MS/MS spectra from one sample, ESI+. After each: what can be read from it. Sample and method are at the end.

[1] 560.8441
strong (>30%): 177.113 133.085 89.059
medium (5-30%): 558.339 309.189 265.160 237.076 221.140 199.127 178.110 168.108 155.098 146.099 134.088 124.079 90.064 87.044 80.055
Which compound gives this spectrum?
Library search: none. Formula: undetermined. Low-mass fragments fit 89.059 C4H9O2+, 87.044 C4H7O2+. Possible markers: 89.059 (polyethylene glycol unit). RT = 3.5 min

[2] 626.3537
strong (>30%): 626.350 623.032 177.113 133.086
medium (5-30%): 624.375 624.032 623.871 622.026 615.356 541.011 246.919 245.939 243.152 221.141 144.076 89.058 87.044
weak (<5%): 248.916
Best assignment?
Best ion formula, uncertain: C30H53NNaO11+. Another ion of the same compound would help confirm this. Some main peaks are unassigned, so the spectrum may be mixed. RT = 3.6 min

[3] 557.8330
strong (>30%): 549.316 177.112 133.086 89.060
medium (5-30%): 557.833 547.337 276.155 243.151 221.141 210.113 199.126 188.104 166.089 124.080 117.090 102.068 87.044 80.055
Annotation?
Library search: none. Formula: undetermined. Low-mass fragments fit 89.060 C4H9O2+, 87.044 C4H7O2+. Possible markers: 89.060 (polyethylene glycol unit). RT = 3.5 min

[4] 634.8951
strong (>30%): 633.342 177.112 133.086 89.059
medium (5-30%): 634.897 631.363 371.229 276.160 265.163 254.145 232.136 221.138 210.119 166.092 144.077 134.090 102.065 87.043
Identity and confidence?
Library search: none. Formula: undetermined. Low-mass fragments fit 102.065 C3H8N3O+, 89.059 C4H9O2+, 87.043 C4H7O2+. Possible markers: 89.059 (polyethylene glycol unit). RT = 3.6 min

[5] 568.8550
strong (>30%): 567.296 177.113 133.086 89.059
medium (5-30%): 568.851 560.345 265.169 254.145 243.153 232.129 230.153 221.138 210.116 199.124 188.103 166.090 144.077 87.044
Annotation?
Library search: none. Formula: undetermined. Low-mass fragments fit 89.059 C4H9O2+, 87.044 C4H7O2+. Possible markers: 89.059 (polyethylene glycol unit). RT = 3.5 min

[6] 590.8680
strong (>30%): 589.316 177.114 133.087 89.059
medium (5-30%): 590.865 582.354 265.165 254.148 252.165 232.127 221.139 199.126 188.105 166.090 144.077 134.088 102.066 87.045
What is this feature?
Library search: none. Formula: undetermined. Low-mass fragments fit 89.059 C4H9O2+, 87.045 C4H7O2+. Possible markers: 89.059 (polyethylene glycol unit). RT = 3.6 min

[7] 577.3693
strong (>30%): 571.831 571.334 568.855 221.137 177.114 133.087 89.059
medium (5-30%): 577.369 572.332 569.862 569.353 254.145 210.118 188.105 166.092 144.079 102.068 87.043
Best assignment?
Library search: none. Formula: undetermined. Low-mass fragments fit 89.059 C4H9O2+, 87.043 C4H7O2+. Possible markers: 89.059 (polyethylene glycol unit). RT = 3.5 min

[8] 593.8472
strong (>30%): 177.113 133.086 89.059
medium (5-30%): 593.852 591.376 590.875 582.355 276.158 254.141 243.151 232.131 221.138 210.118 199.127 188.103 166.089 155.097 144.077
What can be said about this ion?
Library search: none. Formula: undetermined. Low-mass fragments fit 89.059 C4H9O2+. Possible markers: 89.059 (polyethylene glycol unit). RT = 3.6 min

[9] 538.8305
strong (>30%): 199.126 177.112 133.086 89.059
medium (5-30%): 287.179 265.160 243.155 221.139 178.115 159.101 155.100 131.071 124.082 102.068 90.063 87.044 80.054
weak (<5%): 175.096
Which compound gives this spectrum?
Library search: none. Formula: undetermined. Low-mass fragments fit 131.071 C6H11O3+, 89.059 C4H9O2+, 87.044 C4H7O2+. Possible markers: 89.059 (polyethylene glycol unit). RT = 3.5 min

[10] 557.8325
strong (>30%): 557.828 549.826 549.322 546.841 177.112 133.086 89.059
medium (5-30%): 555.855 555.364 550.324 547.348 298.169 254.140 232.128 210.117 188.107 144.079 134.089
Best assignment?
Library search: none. Formula: undetermined. Low-mass fragments fit 89.059 C4H9O2+. Possible markers: 89.059 (polyethylene glycol unit). RT = 3.5 min

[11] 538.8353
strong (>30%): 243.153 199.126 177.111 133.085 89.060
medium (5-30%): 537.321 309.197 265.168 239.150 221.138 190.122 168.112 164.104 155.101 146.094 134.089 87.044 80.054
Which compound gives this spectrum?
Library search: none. Formula: undetermined. Low-mass fragments fit 89.060 C4H9O2+, 87.044 C4H7O2+. Possible markers: 89.060 (polyethylene glycol unit). RT = 3.5 min

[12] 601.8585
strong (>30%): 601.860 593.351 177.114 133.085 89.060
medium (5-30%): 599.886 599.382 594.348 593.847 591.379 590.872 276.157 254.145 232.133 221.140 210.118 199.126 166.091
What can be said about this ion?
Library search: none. Formula: undetermined. Low-mass fragments fit 89.060 C4H9O2+. Possible markers: 89.060 (polyethylene glycol unit). RT = 3.6 min

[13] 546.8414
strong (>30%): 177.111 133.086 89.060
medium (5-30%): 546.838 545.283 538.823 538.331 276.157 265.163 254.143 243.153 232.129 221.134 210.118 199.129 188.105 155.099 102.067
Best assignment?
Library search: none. Formula: undetermined. Low-mass fragments fit 89.060 C4H9O2+. Possible markers: 89.060 (polyethylene glycol unit). RT = 3.5 min

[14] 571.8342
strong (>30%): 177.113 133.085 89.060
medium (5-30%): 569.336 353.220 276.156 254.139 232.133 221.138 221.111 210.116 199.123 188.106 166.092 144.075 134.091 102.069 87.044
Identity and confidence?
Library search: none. Formula: undetermined. Low-mass fragments fit 144.075 C5H10N3O2+, 89.060 C4H9O2+, 87.044 C4H7O2+. Possible markers: 89.060 (polyethylene glycol unit). RT = 3.5 min

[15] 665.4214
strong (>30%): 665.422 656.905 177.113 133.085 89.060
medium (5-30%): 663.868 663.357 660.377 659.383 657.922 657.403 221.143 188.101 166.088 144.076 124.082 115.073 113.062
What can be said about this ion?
Best ion formula, uncertain: C32H66KO11+. This scan alone may not settle the call. RT = 3.7 min

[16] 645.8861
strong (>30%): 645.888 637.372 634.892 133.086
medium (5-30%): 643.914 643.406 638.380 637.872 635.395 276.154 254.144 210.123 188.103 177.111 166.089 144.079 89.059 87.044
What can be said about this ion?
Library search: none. Formula: undetermined. Low-mass fragments fit 89.059 C4H9O2+, 87.044 C4H7O2+. Possible markers: 89.059 (polyethylene glycol unit). RT = 3.6 min

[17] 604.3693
strong (>30%): 221.140 [C13H19NO2+•] 199.127 177.113 133.086 89.059 [C4H9O2+]
medium (5-30%): 602.367 309.190 [C14H29O7+] 287.683 287.172 265.164 [C12H25O6+] 243.152 155.100 146.095 [C10H12N+] 131.070 [C6H11O3+] 117.089 102.069 87.044 [C4H7O2+] 80.055
What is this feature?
Best ion formula, uncertain: C30H54NO11+. This scan alone may not settle the call. Estimated probability 0.89. RT = 3.6 min

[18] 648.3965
strong (>30%): 243.150 221.139 [C13H19NO2+•] 177.113 133.086 89.059 [C4H9O2+]
medium (5-30%): 646.883 646.391 645.883 309.195 [C17H27NO4+•] 265.169 222.145 199.125 155.099 134.092 124.080 117.091 [C6H13O2+] 102.069 87.045 [C4H7O2+]
Annotation?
Best ion formula, uncertain: C32H58NO12+. This scan alone may not settle the call. Estimated probability 0.83. RT = 3.7 min

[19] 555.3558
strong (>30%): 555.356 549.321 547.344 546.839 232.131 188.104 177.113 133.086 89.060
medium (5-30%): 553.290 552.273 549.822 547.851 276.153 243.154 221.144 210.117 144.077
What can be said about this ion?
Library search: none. Formula: undetermined. Low-mass fragments fit 89.060 C4H9O2+. Possible markers: 89.060 (polyethylene glycol unit). RT = 3.5 min

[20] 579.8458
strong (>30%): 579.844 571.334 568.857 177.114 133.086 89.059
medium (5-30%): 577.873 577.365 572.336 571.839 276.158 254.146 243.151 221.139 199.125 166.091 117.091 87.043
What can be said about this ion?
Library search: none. Formula: undetermined. Low-mass fragments fit 89.059 C4H9O2+, 87.043 C4H7O2+. Possible markers: 89.059 (polyethylene glycol unit). RT = 3.5 min

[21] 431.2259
strong (>30%): 431.224 [precursor]
medium (5-30%): 177.113 133.085 124.081 89.059 [C4H9O2+]
weak (<5%): 221.142 210.117 199.126 188.103 168.105 155.098 146.092 144.077 134.090 102.069 87.044 [C4H7O2+] 85.117 80.054
Identity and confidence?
C19H36NaO9+; most likely C19H36O9 as [M+Na]+. No structure assigned. Another ion of the same compound would help confirm this. Estimated probability 0.82. RT = 3.6 min

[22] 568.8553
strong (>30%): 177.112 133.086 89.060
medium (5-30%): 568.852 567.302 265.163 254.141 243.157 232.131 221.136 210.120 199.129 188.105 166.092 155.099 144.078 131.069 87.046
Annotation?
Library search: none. Formula: undetermined. Low-mass fragments fit 89.060 C4H9O2+. Possible markers: 89.060 (polyethylene glycol unit). RT = 3.5 min

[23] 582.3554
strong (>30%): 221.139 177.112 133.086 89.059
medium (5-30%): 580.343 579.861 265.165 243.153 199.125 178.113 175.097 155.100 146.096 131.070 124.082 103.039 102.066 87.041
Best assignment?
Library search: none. Formula: undetermined. Low-mass fragments fit 146.096 C10H12N+, 131.070 C6H11O3+, 103.039 C4H7O3+, 89.059 C4H9O2+. Possible markers: 89.059 (polyethylene glycol unit). RT = 3.6 min

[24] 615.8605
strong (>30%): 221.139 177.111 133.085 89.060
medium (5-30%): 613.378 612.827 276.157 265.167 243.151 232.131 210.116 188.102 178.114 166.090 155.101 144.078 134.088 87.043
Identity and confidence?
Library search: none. Formula: undetermined. Low-mass fragments fit 89.060 C4H9O2+, 87.043 C4H7O2+. Possible markers: 89.060 (polyethylene glycol unit). RT = 3.6 min

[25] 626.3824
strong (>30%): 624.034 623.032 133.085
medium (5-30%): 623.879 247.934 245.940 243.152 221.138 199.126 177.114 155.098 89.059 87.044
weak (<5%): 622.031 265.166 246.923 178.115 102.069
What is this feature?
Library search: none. Formula: undetermined. Low-mass fragments fit 89.059 C4H9O2+, 87.044 C4H7O2+. Possible markers: 89.059 (polyethylene glycol unit). RT = 3.6 min

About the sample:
Sample origin: Homo sapiens
Instrument: maXis
Preparation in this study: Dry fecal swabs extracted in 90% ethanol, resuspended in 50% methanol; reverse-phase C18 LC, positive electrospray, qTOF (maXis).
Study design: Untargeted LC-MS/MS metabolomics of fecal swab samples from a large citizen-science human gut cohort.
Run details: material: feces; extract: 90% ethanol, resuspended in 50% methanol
Title: AmericanGut3K dataset
Tags: Fecal
